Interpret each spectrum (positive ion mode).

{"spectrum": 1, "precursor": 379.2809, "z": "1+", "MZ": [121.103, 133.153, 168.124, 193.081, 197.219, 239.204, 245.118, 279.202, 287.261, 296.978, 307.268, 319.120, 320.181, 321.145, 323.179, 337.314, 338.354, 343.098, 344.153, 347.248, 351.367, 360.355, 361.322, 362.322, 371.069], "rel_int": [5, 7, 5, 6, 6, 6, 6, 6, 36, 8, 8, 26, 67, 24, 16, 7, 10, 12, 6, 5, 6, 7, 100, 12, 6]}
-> Ion formula C21H40NaO4+; adduct and structure open. This ion alone may not settle the call. RT 9.9 min.

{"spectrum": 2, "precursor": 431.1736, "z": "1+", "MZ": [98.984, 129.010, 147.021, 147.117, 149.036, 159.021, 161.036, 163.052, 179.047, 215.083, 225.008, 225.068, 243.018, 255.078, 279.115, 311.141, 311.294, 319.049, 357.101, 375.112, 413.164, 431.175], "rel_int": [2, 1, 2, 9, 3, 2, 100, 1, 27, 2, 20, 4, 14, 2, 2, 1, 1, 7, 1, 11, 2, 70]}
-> Tentative composition C20H33O6P2+. Estimated probability 0.52. RT 9.9 min.
Candidates for C20H32O6P2 [M+H]+, with the chance of each: COP1OCC2(CO1)COP(Oc1ccc(C(C)(C)C)cc1C(C)(C)C)OC2 (in silico): 0.18; something else: 0.82
Annotated peaks: m/z 147.117 C11H15+; m/z 161.036 C6H10O3P+; m/z 225.008 C6H11O5P2+; m/z 243.018 C6H13O6P2+; m/z 319.049 C12H17O6P2+; m/z 375.112 C16H25O6P2+ (loss of C4H8); m/z 431.175 C20H33O6P2+ precursor

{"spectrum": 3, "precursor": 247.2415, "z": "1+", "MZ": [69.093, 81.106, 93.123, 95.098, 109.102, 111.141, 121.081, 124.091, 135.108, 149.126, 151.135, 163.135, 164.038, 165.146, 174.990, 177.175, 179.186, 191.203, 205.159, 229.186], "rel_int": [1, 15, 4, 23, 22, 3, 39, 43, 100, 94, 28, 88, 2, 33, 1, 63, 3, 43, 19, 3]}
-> Tentative composition C18H31+. A better scan would help confirm this. Some main peaks are unassigned, so the spectrum may be mixed. RT 10.0 min.

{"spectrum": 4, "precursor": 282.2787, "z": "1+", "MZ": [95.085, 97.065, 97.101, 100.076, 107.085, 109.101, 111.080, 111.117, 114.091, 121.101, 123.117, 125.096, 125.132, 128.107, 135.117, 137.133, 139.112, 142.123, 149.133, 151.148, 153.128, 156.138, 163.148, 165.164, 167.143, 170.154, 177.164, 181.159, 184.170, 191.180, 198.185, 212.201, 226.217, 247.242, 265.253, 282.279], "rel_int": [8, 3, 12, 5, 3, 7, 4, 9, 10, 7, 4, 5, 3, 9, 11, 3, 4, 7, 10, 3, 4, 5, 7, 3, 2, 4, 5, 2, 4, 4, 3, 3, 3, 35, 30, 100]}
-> Tentatively the lipid FA 18:1 amide (C18H35NO, [M+H]+). Estimated probability 0.61. RT 10.4 min.
Annotated peaks: m/z 95.085 C7H11+; m/z 97.065 C6H9O+; m/z 97.101 C7H13+; m/z 100.076 C5H10NO+; m/z 107.085 C8H11+; m/z 109.101 C8H13+; m/z 111.080 C7H11O+; m/z 111.117 C8H15+; m/z 114.091 C6H12NO+; m/z 121.101 C9H13+; m/z 123.117 C9H15+; m/z 125.096 C8H13O+; m/z 125.132 C9H17+; m/z 128.107 C7H14NO+; m/z 135.117 C10H15+; m/z 137.133 C10H17+; m/z 139.112 C9H15O+; m/z 142.123 C8H16NO+; m/z 149.133 C11H17+; m/z 151.148 C11H19+; m/z 153.128 C10H17O+; m/z 156.138 C9H18NO+; m/z 165.164 C12H21+; m/z 167.143 C11H19O+; m/z 170.154 C10H20NO+; m/z 181.159 C12H21O+; m/z 184.170 C11H22NO+ (loss of C7H14); m/z 198.185 C12H24NO+ (loss of C6H12); m/z 212.201 C13H26NO+ (loss of C5H10); m/z 226.217 C14H28NO+ (loss of C4H8); m/z 247.242 C18H31+ (loss of H2O + NH3); m/z 265.253 C18H33O+ (loss of NH3); m/z 282.279 C18H36NO+ precursor

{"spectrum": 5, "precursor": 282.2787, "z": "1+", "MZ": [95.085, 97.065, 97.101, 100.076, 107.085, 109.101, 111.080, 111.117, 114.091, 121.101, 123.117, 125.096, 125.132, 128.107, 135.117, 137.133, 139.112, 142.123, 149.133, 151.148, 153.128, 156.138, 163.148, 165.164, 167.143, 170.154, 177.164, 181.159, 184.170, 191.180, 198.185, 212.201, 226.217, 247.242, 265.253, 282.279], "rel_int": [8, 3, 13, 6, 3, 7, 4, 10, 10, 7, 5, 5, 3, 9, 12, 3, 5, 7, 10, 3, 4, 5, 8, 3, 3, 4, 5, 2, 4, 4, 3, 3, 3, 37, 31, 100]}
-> Tentatively the lipid FA 18:1 amide (C18H35NO, [M+H]+). Estimated probability 0.61. RT 10.5 min.
Annotated peaks: m/z 95.085 C7H11+; m/z 97.065 C6H9O+; m/z 97.101 C7H13+; m/z 100.076 C5H10NO+; m/z 107.085 C8H11+; m/z 109.101 C8H13+; m/z 111.080 C7H11O+; m/z 111.117 C8H15+; m/z 114.091 C6H12NO+; m/z 121.101 C9H13+; m/z 123.117 C9H15+; m/z 125.096 C8H13O+; m/z 125.132 C9H17+; m/z 128.107 C7H14NO+; m/z 135.117 C10H15+; m/z 137.133 C10H17+; m/z 139.112 C9H15O+; m/z 142.123 C8H16NO+; m/z 149.133 C11H17+; m/z 151.148 C11H19+; m/z 153.128 C10H17O+; m/z 156.138 C9H18NO+; m/z 165.164 C12H21+; m/z 167.143 C11H19O+; m/z 170.154 C10H20NO+; m/z 181.159 C12H21O+; m/z 184.170 C11H22NO+ (loss of C7H14); m/z 198.185 C12H24NO+ (loss of C6H12); m/z 212.201 C13H26NO+ (loss of C5H10); m/z 226.217 C14H28NO+ (loss of C4H8); m/z 247.242 C18H31+ (loss of H2O + NH3); m/z 265.253 C18H33O+ (loss of NH3); m/z 282.279 C18H36NO+ precursor

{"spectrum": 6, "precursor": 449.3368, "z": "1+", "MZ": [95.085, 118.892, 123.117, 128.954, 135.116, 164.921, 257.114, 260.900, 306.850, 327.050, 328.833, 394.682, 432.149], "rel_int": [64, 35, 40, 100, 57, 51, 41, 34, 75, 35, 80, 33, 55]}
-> Tentative composition C26H45N2O4+. A better scan would help confirm this. RT 10.9 min.

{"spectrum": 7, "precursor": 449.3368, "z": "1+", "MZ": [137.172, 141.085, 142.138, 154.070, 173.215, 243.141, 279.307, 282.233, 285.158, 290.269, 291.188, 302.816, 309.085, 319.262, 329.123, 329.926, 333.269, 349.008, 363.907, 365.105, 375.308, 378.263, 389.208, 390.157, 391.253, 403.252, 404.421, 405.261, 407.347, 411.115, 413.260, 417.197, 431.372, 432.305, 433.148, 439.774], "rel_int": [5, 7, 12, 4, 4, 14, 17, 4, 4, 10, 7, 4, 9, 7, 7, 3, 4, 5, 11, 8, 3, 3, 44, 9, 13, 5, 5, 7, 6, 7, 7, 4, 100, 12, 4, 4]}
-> Tentative composition C26H45N2O4+. A better scan would help confirm this. RT 10.9 min.

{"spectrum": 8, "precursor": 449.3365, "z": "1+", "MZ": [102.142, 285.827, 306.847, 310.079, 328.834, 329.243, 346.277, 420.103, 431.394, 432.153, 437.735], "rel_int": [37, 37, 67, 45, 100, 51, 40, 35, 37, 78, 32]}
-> Tentative composition C26H45N2O4+. A better scan would help confirm this. RT 11.0 min.

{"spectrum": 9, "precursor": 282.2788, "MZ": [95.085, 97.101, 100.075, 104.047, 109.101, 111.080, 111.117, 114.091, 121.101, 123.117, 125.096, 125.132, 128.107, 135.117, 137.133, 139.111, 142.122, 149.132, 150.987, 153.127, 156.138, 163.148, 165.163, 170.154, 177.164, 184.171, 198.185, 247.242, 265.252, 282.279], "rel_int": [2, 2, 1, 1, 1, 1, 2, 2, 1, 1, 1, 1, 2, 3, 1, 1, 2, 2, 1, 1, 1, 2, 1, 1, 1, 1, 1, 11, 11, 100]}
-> Tentatively the lipid FA 18:1 amide (C18H35NO, [M+H]+). Estimated probability 0.57. RT 11.3 min.
Annotated peaks: m/z 95.085 C7H11+; m/z 97.101 C7H13+; m/z 100.075 C5H10NO+; m/z 109.101 C8H13+; m/z 111.080 C7H11O+; m/z 111.117 C8H15+; m/z 114.091 C6H12NO+; m/z 121.101 C9H13+; m/z 123.117 C9H15+; m/z 125.096 C8H13O+; m/z 125.132 C9H17+; m/z 128.107 C7H14NO+; m/z 135.117 C10H15+; m/z 137.133 C10H17+; m/z 139.111 C9H15O+; m/z 142.122 C8H16NO+; m/z 149.132 C11H17+; m/z 153.127 C10H17O+; m/z 156.138 C9H18NO+; m/z 165.163 C12H21+; m/z 170.154 C10H20NO+; m/z 198.185 C12H24NO+ (loss of C6H12); m/z 247.242 C18H31+ (loss of H2O + NH3); m/z 265.252 C18H33O+ (loss of NH3); m/z 282.279 C18H36NO+ precursor

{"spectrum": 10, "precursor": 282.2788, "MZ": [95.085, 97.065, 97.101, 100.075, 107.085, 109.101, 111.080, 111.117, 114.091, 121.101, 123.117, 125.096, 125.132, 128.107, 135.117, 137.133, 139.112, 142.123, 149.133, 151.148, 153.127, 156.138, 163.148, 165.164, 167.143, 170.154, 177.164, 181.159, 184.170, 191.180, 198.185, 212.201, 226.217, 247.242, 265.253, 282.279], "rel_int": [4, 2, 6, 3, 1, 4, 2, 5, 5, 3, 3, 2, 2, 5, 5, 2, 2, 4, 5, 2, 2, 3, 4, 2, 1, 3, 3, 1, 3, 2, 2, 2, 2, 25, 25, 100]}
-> Tentatively the lipid FA 18:1 amide (C18H35NO, [M+H]+). Estimated probability 0.61. RT 11.4 min.
Annotated peaks: m/z 95.085 C7H11+; m/z 97.065 C6H9O+; m/z 97.101 C7H13+; m/z 100.075 C5H10NO+; m/z 107.085 C8H11+; m/z 109.101 C8H13+; m/z 111.080 C7H11O+; m/z 111.117 C8H15+; m/z 114.091 C6H12NO+; m/z 121.101 C9H13+; m/z 123.117 C9H15+; m/z 125.096 C8H13O+; m/z 125.132 C9H17+; m/z 128.107 C7H14NO+; m/z 135.117 C10H15+; m/z 137.133 C10H17+; m/z 139.112 C9H15O+; m/z 142.123 C8H16NO+; m/z 149.133 C11H17+; m/z 151.148 C11H19+; m/z 153.127 C10H17O+; m/z 156.138 C9H18NO+; m/z 165.164 C12H21+; m/z 167.143 C11H19O+; m/z 170.154 C10H20NO+; m/z 181.159 C12H21O+; m/z 184.170 C11H22NO+ (loss of C7H14); m/z 198.185 C12H24NO+ (loss of C6H12); m/z 212.201 C13H26NO+ (loss of C5H10); m/z 226.217 C14H28NO+ (loss of C4H8); m/z 247.242 C18H31+ (loss of H2O + NH3); m/z 265.253 C18H33O+ (loss of NH3); m/z 282.279 C18H36NO+ precursor

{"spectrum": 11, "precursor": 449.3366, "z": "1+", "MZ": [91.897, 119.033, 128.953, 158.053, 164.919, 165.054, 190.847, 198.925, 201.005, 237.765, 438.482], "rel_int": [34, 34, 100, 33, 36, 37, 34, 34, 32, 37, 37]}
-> Tentative composition C26H45N2O4+. RT 11.6 min.

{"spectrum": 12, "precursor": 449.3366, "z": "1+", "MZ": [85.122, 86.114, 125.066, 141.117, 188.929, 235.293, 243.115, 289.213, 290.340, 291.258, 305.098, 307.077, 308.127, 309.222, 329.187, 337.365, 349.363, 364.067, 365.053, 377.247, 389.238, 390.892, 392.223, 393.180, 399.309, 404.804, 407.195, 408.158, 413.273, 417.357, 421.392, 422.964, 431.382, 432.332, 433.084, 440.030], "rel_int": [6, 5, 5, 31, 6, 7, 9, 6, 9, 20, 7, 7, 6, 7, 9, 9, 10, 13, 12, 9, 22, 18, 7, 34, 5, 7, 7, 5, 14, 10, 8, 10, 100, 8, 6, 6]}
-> Tentative composition C26H45N2O4+. A better scan would help confirm this. RT 11.6 min.

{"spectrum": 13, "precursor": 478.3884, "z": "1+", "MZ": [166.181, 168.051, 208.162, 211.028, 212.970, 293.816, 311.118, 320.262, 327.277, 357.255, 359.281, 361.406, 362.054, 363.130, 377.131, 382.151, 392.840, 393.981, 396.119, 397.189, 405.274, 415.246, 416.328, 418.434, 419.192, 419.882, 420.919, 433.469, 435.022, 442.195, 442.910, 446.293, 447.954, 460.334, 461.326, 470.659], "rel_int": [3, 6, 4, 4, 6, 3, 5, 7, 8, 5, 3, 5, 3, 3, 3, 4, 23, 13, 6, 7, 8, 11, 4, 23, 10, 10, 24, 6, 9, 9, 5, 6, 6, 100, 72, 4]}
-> Tentative composition C29H52NO4+. A better scan would help confirm this. Some main peaks are unassigned, so the spectrum may be mixed. RT 11.8 min.

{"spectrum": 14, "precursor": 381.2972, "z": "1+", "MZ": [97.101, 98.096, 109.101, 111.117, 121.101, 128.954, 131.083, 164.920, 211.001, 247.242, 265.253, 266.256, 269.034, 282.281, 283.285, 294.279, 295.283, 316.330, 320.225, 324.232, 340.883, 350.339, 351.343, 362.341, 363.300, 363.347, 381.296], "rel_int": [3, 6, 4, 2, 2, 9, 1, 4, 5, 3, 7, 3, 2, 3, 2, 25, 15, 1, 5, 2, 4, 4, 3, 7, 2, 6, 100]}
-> Fragments with one fitting formula: 121.101 C9H13+, 111.117 C8H15+, 109.101 C8H13+, 98.096 C6H12N+. No confident formula. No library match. RT 11.8 min.

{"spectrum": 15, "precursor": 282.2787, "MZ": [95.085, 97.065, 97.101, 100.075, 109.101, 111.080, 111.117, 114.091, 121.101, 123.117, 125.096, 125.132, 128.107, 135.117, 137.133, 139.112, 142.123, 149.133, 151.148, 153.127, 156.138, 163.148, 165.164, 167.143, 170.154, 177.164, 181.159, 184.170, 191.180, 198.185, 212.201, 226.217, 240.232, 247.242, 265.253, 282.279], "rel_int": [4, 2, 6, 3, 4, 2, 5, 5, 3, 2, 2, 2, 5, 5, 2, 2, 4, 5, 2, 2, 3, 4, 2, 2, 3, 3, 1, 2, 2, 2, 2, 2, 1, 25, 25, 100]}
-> Tentatively the lipid FA 18:1 amide (C18H35NO, [M+H]+). Estimated probability 0.61. RT 11.9 min.
Annotated peaks: m/z 95.085 C7H11+; m/z 97.065 C6H9O+; m/z 97.101 C7H13+; m/z 100.075 C5H10NO+; m/z 109.101 C8H13+; m/z 111.080 C7H11O+; m/z 111.117 C8H15+; m/z 114.091 C6H12NO+; m/z 121.101 C9H13+; m/z 123.117 C9H15+; m/z 125.096 C8H13O+; m/z 125.132 C9H17+; m/z 128.107 C7H14NO+; m/z 135.117 C10H15+; m/z 137.133 C10H17+; m/z 139.112 C9H15O+; m/z 142.123 C8H16NO+; m/z 149.133 C11H17+; m/z 151.148 C11H19+; m/z 153.127 C10H17O+; m/z 156.138 C9H18NO+; m/z 165.164 C12H21+; m/z 167.143 C11H19O+; m/z 170.154 C10H20NO+; m/z 181.159 C12H21O+; m/z 184.170 C11H22NO+ (loss of C7H14); m/z 198.185 C12H24NO+ (loss of C6H12); m/z 212.201 C13H26NO+ (loss of C5H10); m/z 226.217 C14H28NO+ (loss of C4H8); m/z 240.232 C15H30NO+ (loss of C3H6); m/z 247.242 C18H31+ (loss of H2O + NH3); m/z 265.253 C18H33O+ (loss of NH3); m/z 282.279 C18H36NO+ precursor

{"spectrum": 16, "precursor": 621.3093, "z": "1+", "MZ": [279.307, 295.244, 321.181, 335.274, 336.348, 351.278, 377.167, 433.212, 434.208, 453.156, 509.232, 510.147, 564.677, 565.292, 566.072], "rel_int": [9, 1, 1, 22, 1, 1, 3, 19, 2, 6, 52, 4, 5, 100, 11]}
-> Ion formula C33H51O7P2+; adduct and structure open. A better scan would help confirm this. RT 12.0 min.

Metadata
Sample origin: Homo sapiens
Sample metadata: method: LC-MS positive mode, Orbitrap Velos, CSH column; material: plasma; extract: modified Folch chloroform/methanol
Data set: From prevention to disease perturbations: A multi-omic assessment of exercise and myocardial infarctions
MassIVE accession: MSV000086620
